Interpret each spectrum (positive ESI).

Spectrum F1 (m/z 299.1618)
- 55.0546 ... 151 C4H7+
- 57.0702 ... 320 C4H9+
- 83.0856 ... 212 C6H11+
- 93.0699 ... 96 C7H9+
- 101.0961 ... 442 C6H13O+
- 107.0856 ... 135 C8H11+
- 119.0857 ... 95 C9H11+
- 143.0106 ... 132 C2H8O5P+
- 147.0804 ... 86 C10H11O+
- 179.1066 ... 130 C11H15O2+
- 189.1274 ... 87
- 199.0731 ... 999 C6H16O5P+
- 207.1020 ... 107
- 207.1382 ... 88
- 221.1535 ... 140
- 235.1329 ... 82
- 239.0471 ... 155
- 239.1063 ... 77
- 239.1430 ... 86
- 249.1490 ... 141
- 267.1592 ... 97
- 299.1627 ... 796 C12H28O6P+ precursor
Which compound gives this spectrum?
[M+H]+ of C12H27O6P; probably Bis(2-butoxyethyl) hydrogen phosphate, CCCCOCCOP(=O)(O)OCCOCCCC or a near isomer. Class: Organic phosphoric acids and derivatives. Confidence 0.81. Observed at 18.5 min.
Ranked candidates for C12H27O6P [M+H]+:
Bis(2-butoxyethyl) hydrogen phosphate, CCCCOCCOP(=O)(O)OCCOCCCC, p=0.36
bis[2-(2-methylpropoxy)ethyl] hydrogen phosphate, CC(C)COCCOP(=O)(O)OCCOCC(C)C, p=0.03
something else, p=0.61

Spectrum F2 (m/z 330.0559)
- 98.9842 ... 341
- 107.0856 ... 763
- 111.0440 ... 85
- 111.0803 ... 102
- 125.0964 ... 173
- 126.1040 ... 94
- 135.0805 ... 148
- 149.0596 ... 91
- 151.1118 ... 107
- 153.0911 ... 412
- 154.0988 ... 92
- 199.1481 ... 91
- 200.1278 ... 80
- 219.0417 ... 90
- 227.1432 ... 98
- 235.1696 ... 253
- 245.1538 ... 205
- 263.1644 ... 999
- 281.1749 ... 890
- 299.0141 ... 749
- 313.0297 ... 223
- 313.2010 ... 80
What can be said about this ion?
Mass differences fit NH3 to 313.0297, CH5N to 299.0141. By mass alone: 125.0964 C8H13O+, 111.0803 C7H11O+, 111.0440 C6H7O2+, 107.0856 C8H11+. Observed at 18.6 min.

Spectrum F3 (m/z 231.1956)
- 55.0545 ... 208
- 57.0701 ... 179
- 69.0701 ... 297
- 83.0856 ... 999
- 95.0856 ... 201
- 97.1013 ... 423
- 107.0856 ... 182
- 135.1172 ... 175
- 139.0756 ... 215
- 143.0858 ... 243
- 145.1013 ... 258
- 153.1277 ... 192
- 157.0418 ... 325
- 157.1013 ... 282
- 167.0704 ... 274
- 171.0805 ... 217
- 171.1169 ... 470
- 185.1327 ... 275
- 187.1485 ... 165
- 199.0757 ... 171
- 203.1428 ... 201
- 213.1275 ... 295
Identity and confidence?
Likely formula C13H26O3 ([M+H]+, ion C13H27O3+). Observed at 18.5 min.

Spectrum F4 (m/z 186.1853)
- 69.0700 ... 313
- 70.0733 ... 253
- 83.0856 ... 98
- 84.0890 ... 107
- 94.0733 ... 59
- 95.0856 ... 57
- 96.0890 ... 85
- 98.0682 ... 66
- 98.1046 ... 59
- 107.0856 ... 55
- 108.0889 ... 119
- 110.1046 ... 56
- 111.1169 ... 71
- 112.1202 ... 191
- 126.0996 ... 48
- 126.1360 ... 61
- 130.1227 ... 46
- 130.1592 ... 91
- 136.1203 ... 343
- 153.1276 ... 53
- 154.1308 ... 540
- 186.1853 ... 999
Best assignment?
Likely formula C11H23NO ([M+H]+, ion C11H24NO+). Some main peaks are unassigned, so the spectrum may be mixed. Observed at 18.6 min.

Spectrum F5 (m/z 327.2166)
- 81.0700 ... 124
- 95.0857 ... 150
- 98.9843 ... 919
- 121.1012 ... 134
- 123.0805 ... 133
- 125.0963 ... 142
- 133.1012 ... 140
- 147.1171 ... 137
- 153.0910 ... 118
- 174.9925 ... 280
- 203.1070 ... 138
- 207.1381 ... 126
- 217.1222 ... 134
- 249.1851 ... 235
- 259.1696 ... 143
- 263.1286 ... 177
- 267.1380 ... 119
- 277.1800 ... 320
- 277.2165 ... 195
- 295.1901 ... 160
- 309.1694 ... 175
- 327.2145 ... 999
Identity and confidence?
Mass differences fit CH4O to 295.1901. By mass alone: 147.1171 C11H15+, 133.1012 C10H13+, 125.0963 C8H13O+, 123.0805 C8H11O+, 121.1012 C9H13+, 95.0857 C7H11+, 81.0700 C6H9+. Observed at 18.8 min.

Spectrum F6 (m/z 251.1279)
- 98.9842 ... 83
- 121.1013 ... 82 C9H13+
- 135.0805 ... 88 C9H11O+
- 137.0962 ... 138 C9H13O+
- 138.1040 ... 76
- 145.1014 ... 94 C11H13+
- 149.0235 ... 123 C8H5O3+
- 149.0963 ... 69 C10H13O+
- 151.0756 ... 115 C9H11O2+
- 159.0807 ... 72 C11H11O+
- 163.0755 ... 310 C10H11O2+
- 163.1119 ... 100 C11H15O+
- 173.0964 ... 151 C12H13O+
- 173.1327 ... 91 C13H17+
- 175.1117 ... 92 C12H15O+
- 191.1068 ... 999 C12H15O2+
- 191.1432 ... 164
- 201.0911 ... 166 C13H13O2+
- 219.1019 ... 340 C13H15O3+
- 219.1381 ... 170
- 233.1538 ... 95
- 251.1293 ... 125 C14H19O4+ precursor
What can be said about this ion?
Likely formula C14H18O4 ([M+H]+, ion C14H19O4+). Confidence 0.87. Observed at 18.7 min.

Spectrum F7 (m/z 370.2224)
- 97.1014 ... 64 C7H13+
- 124.0395 ... 135 C6H6NO2+
- 125.0963 ... 83 C8H13O+
- 135.0806 ... 72 C9H11O+
- 145.1013 ... 62 C11H13+
- 161.0962 ... 132 C11H13O+
- 168.1020 ... 734 C9H14NO2+
- 173.0963 ... 66 C12H13O+
- 175.1119 ... 82 C12H15O+
- 194.1180 ... 135 C11H16NO2+
- 203.1280 ... 96 C10H19O4+
- 204.1025 ... 82
- 222.1125 ... 999 C12H16NO3+
- 253.1592 ... 69 C18H21O+
- 254.1388 ... 58 C13H20NO4+
- 261.1490 ... 64 C16H21O3+
- 271.1693 ... 109 C18H23O2+
- 275.1645 ... 92 C17H23O3+
- 288.2897 ... 100
- 303.1961 ... 80
- 320.1854 ... 334 C18H26NO4+
- 321.1701 ... 117 C18H25O5+
Identity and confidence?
Ion formula probably C19H32NO6+. Confidence 0.82. Observed at 18.7 min.

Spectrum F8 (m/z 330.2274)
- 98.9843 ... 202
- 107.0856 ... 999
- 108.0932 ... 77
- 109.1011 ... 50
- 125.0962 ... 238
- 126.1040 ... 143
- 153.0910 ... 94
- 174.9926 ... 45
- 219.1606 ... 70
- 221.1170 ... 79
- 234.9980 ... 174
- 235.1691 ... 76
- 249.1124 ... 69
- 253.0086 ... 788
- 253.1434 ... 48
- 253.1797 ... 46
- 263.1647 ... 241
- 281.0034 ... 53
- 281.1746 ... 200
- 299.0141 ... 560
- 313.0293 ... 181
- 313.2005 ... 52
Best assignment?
Likely formula C17H28O5 ([M+NH4]+, ion C17H32NO5+). Observed at 18.6 min.

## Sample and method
Source given for the study: environmental samples
Sample: extract: PPL solid-phase extraction; method: laboratory 24; material: algae extract 45% in marine DOM
Dataset: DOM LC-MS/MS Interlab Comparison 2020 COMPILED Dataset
